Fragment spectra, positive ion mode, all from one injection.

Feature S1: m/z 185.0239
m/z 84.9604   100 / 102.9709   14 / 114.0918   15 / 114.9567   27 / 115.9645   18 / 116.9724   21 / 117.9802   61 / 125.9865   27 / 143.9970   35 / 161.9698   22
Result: Reads as inorganic or metal-containing ion. RT 28.6 min.

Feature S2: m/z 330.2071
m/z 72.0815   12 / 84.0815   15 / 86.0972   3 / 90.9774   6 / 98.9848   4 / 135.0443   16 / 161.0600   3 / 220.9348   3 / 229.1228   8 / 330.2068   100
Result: C20H28NO3+; most likely C20H27NO3 as [M+H]+. No structure assigned. RT 28.6 min.
Ranked candidates for C20H27NO3 [M+H]+: Piperamide-C9:1, O=C(CCCCCCC=Cc1ccc2c(c1)OCO2)N1CCCC1 0.06; Retrofractamide C, CC(C)CNC(=O)C=CCCCCC=Cc1ccc2c(c1)OCO2 0.05; something else 0.89
Peaks: 72.0815: C4H10N+; 84.0815: C5H10N+; 86.0972: C5H12N+; 135.0443: C8H7O2+; 161.0600: C10H9O2+; 229.1228: C15H17O2+; 330.2068: C20H28NO3+ precursor

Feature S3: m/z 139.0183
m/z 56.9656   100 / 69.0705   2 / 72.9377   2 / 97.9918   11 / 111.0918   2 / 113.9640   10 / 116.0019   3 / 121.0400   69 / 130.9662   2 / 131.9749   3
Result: Reads as calcium adduct ion (CaC4H7N2O+). RT 28.6 min.

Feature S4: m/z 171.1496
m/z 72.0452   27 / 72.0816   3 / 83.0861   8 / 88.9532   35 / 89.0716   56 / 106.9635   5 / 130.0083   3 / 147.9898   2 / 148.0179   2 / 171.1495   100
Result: [M+H]+ of C9H18N2O; best candidate, uncertain: 3-Cyclohexyl-1,1-dimethylurea, CN(C)C(=O)NC1CCCCC1. RT 28.6 min.
Ranked candidates for C9H18N2O [M+H]+: 3-Cyclohexyl-1,1-dimethylurea, CN(C)C(=O)NC1CCCCC1 0.52; something else 0.48
Peaks: 72.0452: C3H6NO+ (C6H13N lost); 72.0816: C4H10N+ (C5H9NO lost); 83.0861: C6H11+ (C3H8N2O lost); 89.0716: C3H9N2O+ (C6H10 lost); 171.1495: C9H19N2O+ precursor

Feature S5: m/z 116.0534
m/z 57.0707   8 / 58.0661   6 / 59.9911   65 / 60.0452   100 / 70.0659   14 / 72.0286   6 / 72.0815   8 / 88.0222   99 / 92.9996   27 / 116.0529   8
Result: The ion is C5H10NS+. RT 28.6 min.
Peaks: 57.0707: C4H9+ (CHNS lost); 58.0661: C3H8N+ (C2H2S lost); 59.9911: CH2NS+ (C4H8 lost); 70.0659: C4H8N+ (CH2S lost); 72.0815: C4H10N+ (CS lost); 88.0222: C3H6NS+ (C2H4 lost); 116.0529: C5H10NS+ precursor

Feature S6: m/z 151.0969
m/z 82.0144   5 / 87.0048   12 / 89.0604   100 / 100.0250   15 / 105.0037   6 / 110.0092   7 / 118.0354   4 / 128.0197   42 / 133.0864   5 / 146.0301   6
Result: [M+H]+ of C6H14O4, probably Triethylene glycol, OCCOCCOCCO. RT 28.6 min.
Ranked candidates for C6H14O4 [M+H]+: Triethylene glycol, OCCOCCOCCO 0.80; something else 0.20
Peaks: 89.0604: C4H9O2+ (C2H6O2 lost); 133.0864: C6H13O3+ (H2O lost)

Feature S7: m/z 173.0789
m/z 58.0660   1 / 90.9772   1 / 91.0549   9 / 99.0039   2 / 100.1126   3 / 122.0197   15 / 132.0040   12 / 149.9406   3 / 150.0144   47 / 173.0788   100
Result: The ion is C6H14NaO4+. This ion alone may not settle the call. RT 28.6 min.

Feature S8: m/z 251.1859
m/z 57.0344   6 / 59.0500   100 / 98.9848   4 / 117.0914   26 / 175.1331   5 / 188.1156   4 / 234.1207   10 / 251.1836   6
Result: Tentatively Tetrapropylene glycol, CC(O)COC(C)COC(C)COC(C)CO or a related isomer (C12H26O5, [M+H]+). RT 28.6 min.
Ranked candidates for C12H26O5 [M+H]+: Tetrapropylene glycol, CC(O)COC(C)COC(C)COC(C)CO 0.47; CC(O)COCC(C)OC(C)COCC(C)O 0.07; 1-[2-[2-(2-hydroxypropoxy)propoxy]propoxy]propan-2-ol, CC(O)COCC(C)OCC(C)OCC(C)O 0.06; 3-[3-[3-(3-hydroxypropoxy)propoxy]propoxy]propan-1-ol, OCCCOCCCOCCCOCCCO 0.04; something else 0.36
Peaks: 57.0344: C3H5O+; 59.0500: C3H7O+; 117.0914: C6H13O2+; 175.1331: C9H19O3+ (C3H8O2 lost); 251.1836: C12H27O5+ precursor

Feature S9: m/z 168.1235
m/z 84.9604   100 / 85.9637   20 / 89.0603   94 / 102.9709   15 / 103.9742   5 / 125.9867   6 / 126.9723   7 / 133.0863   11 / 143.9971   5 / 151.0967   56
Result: C6H18NO4+; most likely C6H14O4 as [M+NH4]+. No structure assigned. Class: Organooxygen compounds. RT 28.6 min.
Ranked candidates for C6H14O4 [M+NH4]+: Triethylene glycol, OCCOCCOCCO 0.53; something else 0.47
Peaks: 89.0603: C4H9O2+ (C2H9NO2 lost); 133.0863: C6H13O3+ (H2O + NH3 lost); 151.0967: C6H15O4+ (NH3 lost)

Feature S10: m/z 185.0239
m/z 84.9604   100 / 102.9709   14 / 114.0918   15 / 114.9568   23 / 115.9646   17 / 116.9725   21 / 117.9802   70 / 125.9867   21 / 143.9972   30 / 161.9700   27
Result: Reads as inorganic or metal-containing ion. RT 28.7 min.

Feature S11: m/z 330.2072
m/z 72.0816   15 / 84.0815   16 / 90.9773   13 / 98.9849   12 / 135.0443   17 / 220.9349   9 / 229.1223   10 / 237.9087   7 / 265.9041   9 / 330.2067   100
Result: C20H28NO3+; most likely C20H27NO3 as [M+H]+. No structure assigned. Class: Benzodioxoles. RT 28.7 min.
Ranked candidates for C20H27NO3 [M+H]+: Piperamide-C9:1, O=C(CCCCCCC=Cc1ccc2c(c1)OCO2)N1CCCC1 0.06; Retrofractamide C, CC(C)CNC(=O)C=CCCCCC=Cc1ccc2c(c1)OCO2 0.05; something else 0.89
Peaks: 72.0816: C4H10N+; 84.0815: C5H10N+; 135.0443: C8H7O2+; 229.1223: C15H17O2+; 330.2067: C20H28NO3+ precursor

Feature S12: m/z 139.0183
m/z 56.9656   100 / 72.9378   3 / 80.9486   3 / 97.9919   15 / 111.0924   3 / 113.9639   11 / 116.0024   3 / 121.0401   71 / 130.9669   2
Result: Reads as calcium adduct ion (CaC4H7N2O+). RT 28.7 min.

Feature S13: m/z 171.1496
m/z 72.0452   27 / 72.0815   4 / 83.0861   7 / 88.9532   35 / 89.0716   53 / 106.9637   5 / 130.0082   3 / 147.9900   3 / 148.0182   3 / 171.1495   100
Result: [M+H]+ of C9H18N2O; best candidate, uncertain: 3-Cyclohexyl-1,1-dimethylurea, CN(C)C(=O)NC1CCCCC1. RT 28.7 min.
Ranked candidates for C9H18N2O [M+H]+: 3-Cyclohexyl-1,1-dimethylurea, CN(C)C(=O)NC1CCCCC1 0.52; something else 0.48
Peaks: 72.0452: C3H6NO+ (C6H13N lost); 72.0815: C4H10N+ (C5H9NO lost); 83.0861: C6H11+ (C3H8N2O lost); 89.0716: C3H9N2O+ (C6H10 lost); 171.1495: C9H19N2O+ precursor

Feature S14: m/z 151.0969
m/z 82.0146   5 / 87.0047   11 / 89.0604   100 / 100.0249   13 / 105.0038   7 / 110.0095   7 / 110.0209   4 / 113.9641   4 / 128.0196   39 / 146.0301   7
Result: [M+H]+ of C6H14O4, probably Triethylene glycol, OCCOCCOCCO. RT 28.7 min.
Ranked candidates for C6H14O4 [M+H]+: Triethylene glycol, OCCOCCOCCO 0.80; something else 0.20
Peaks: 89.0604: C4H9O2+ (C2H6O2 lost)

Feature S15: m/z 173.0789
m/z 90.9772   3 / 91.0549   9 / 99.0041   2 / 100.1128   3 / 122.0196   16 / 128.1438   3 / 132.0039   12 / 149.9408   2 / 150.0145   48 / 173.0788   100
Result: The ion is C6H14NaO4+. This ion alone may not settle the call. RT 28.7 min.

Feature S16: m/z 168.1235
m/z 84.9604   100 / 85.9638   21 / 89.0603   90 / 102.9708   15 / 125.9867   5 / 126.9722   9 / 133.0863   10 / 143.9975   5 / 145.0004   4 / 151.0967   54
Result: C6H18NO4+; most likely C6H14O4 as [M+NH4]+. No structure assigned. Class: Organooxygen compounds. RT 28.7 min.
Ranked candidates for C6H14O4 [M+NH4]+: Triethylene glycol, OCCOCCOCCO 0.53; something else 0.47
Peaks: 89.0603: C4H9O2+ (C2H9NO2 lost); 133.0863: C6H13O3+ (H2O + NH3 lost); 151.0967: C6H15O4+ (NH3 lost)

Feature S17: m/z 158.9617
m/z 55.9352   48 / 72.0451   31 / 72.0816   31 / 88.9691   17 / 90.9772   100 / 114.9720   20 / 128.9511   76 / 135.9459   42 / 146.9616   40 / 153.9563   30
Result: Reads as inorganic or metal-containing ion. RT 28.8 min.

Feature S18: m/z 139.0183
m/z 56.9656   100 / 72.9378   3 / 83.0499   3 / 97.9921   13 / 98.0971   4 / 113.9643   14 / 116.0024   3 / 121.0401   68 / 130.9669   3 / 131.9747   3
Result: Reads as calcium adduct ion (CaC4H7N2O+). RT 28.8 min.

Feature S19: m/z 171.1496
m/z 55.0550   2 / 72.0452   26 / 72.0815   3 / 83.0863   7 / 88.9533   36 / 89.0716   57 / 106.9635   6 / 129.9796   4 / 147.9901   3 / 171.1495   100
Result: [M+H]+ of C9H18N2O; best candidate, uncertain: 3-Cyclohexyl-1,1-dimethylurea, CN(C)C(=O)NC1CCCCC1. RT 28.8 min.
Ranked candidates for C9H18N2O [M+H]+: 3-Cyclohexyl-1,1-dimethylurea, CN(C)C(=O)NC1CCCCC1 0.55; something else 0.45
Peaks: 55.0550: C4H7+; 72.0452: C3H6NO+ (C6H13N lost); 72.0815: C4H10N+ (C5H9NO lost); 83.0863: C6H11+ (C3H8N2O lost); 89.0716: C3H9N2O+ (C6H10 lost); 171.1495: C9H19N2O+ precursor

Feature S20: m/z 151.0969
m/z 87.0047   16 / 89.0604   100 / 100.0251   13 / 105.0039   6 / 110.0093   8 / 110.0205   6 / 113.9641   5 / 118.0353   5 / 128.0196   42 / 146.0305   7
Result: [M+H]+ of C6H14O4, probably Triethylene glycol, OCCOCCOCCO. RT 28.8 min.
Ranked candidates for C6H14O4 [M+H]+: Triethylene glycol, OCCOCCOCCO 0.79; something else 0.21
Peaks: 89.0604: C4H9O2+ (C2H6O2 lost)

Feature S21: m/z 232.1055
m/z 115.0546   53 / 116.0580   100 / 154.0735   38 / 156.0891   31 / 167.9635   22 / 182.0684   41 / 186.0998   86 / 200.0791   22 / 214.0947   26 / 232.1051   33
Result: The ion is C14H15O3+. What was isolated is the M+1 isotope of that ion. RT 28.8 min.

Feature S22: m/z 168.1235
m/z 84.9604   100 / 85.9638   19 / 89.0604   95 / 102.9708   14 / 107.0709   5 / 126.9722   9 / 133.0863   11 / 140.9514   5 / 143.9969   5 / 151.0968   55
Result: C6H18NO4+; most likely C6H14O4 as [M+NH4]+. No structure assigned. RT 28.8 min.
Ranked candidates for C6H14O4 [M+NH4]+: Triethylene glycol, OCCOCCOCCO 0.53; something else 0.47
Peaks: 89.0604: C4H9O2+ (C2H9NO2 lost); 107.0709: C4H11O3+ (C2H7NO lost); 133.0863: C6H13O3+ (H2O + NH3 lost); 151.0968: C6H15O4+ (NH3 lost)

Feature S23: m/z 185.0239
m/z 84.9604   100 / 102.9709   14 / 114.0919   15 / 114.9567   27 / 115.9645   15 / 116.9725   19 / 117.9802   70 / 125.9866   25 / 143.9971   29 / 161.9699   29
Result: Reads as inorganic or metal-containing ion. RT 28.9 min.

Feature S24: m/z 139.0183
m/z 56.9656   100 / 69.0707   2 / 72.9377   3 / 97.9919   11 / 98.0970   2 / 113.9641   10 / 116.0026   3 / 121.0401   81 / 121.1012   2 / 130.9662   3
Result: Reads as calcium adduct ion (CaC4H7N2O+). RT 28.9 min.

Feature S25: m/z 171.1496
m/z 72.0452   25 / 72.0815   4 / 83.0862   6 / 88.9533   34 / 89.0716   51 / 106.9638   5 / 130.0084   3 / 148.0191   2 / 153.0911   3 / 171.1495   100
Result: [M+H]+ of C9H18N2O; best candidate, uncertain: 3-Cyclohexyl-1,1-dimethylurea, CN(C)C(=O)NC1CCCCC1. RT 28.9 min.
Ranked candidates for C9H18N2O [M+H]+: 3-Cyclohexyl-1,1-dimethylurea, CN(C)C(=O)NC1CCCCC1 0.52; something else 0.48
Peaks: 72.0452: C3H6NO+ (C6H13N lost); 72.0815: C4H10N+ (C5H9NO lost); 83.0862: C6H11+ (C3H8N2O lost); 89.0716: C3H9N2O+ (C6H10 lost); 171.1495: C9H19N2O+ precursor

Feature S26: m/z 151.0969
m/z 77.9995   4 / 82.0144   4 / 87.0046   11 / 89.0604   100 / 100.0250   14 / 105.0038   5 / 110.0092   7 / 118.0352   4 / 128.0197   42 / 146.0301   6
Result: [M+H]+ of C6H14O4, probably Triethylene glycol, OCCOCCOCCO. RT 28.9 min.
Ranked candidates for C6H14O4 [M+H]+: Triethylene glycol, OCCOCCOCCO 0.80; something else 0.20
Peaks: 89.0604: C4H9O2+ (C2H6O2 lost)

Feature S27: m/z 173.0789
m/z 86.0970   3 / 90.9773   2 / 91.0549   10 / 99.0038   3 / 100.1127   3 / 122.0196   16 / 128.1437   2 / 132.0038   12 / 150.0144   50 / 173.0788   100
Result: The ion is C6H14NaO4+. This ion alone may not settle the call. RT 28.9 min.

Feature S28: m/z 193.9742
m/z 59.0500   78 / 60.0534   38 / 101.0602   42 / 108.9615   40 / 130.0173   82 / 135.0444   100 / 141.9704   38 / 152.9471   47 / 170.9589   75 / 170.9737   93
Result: No confident match or formula. RT 28.9 min.

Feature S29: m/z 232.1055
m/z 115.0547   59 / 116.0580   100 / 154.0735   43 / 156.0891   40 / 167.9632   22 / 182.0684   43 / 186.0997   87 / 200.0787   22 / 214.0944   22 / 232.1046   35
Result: The ion is C14H15O3+. What was isolated is the M+1 isotope of that ion. RT 28.9 min.

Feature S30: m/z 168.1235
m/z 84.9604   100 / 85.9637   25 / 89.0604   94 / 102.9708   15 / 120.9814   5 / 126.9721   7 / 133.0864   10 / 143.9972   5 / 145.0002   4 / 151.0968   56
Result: C6H18NO4+; most likely C6H14O4 as [M+NH4]+. No structure assigned. RT 28.9 min.
Ranked candidates for C6H14O4 [M+NH4]+: Triethylene glycol, OCCOCCOCCO 0.53; something else 0.47
Peaks: 89.0604: C4H9O2+ (C2H9NO2 lost); 133.0864: C6H13O3+ (H2O + NH3 lost); 151.0968: C6H15O4+ (NH3 lost)

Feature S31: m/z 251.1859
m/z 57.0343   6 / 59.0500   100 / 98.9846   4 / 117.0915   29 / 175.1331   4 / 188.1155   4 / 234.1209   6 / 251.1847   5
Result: Tentatively Tetrapropylene glycol, CC(O)COC(C)COC(C)COC(C)CO or a related isomer (C12H26O5, [M+H]+). Class: Organooxygen compounds. RT 28.9 min.
Ranked candidates for C12H26O5 [M+H]+: Tetrapropylene glycol, CC(O)COC(C)COC(C)COC(C)CO 0.47; CC(O)COCC(C)OC(C)COCC(C)O 0.07; 1-[2-[2-(2-hydroxypropoxy)propoxy]propoxy]propan-2-ol, CC(O)COCC(C)OCC(C)OCC(C)O 0.06; 3-[3-[3-(3-hydroxypropoxy)propoxy]propoxy]propan-1-ol, OCCCOCCCOCCCOCCCO 0.04; something else 0.36
Peaks: 57.0343: C3H5O+; 59.0500: C3H7O+; 117.0915: C6H13O2+; 175.1331: C9H19O3+ (C3H8O2 lost); 251.1847: C12H27O5+ precursor

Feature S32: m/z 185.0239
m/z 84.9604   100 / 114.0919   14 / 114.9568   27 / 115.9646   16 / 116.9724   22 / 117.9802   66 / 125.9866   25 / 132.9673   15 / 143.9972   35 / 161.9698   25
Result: Reads as inorganic or metal-containing ion. RT 28.9 min.

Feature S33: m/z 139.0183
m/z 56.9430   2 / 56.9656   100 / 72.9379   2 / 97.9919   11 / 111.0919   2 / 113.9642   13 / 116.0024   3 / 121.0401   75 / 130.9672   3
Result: Reads as calcium adduct ion (CaC4H7N2O+). RT 29.0 min.

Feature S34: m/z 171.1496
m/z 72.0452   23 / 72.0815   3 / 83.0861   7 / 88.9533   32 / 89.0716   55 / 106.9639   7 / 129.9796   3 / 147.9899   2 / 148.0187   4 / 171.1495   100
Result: [M+H]+ of C9H18N2O; best candidate, uncertain: 3-Cyclohexyl-1,1-dimethylurea, CN(C)C(=O)NC1CCCCC1. RT 29.0 min.
Ranked candidates for C9H18N2O [M+H]+: 3-Cyclohexyl-1,1-dimethylurea, CN(C)C(=O)NC1CCCCC1 0.52; something else 0.48
Peaks: 72.0452: C3H6NO+ (C6H13N lost); 72.0815: C4H10N+ (C5H9NO lost); 83.0861: C6H11+ (C3H8N2O lost); 89.0716: C3H9N2O+ (C6H10 lost); 171.1495: C9H19N2O+ precursor

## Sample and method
Organism or sample type: Piper sarmentosum
MS platform: Q Exactive
Study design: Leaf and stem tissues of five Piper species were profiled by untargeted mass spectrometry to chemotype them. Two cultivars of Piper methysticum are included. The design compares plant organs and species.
Material: stem
Title: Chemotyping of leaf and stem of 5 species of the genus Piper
Tags: piper
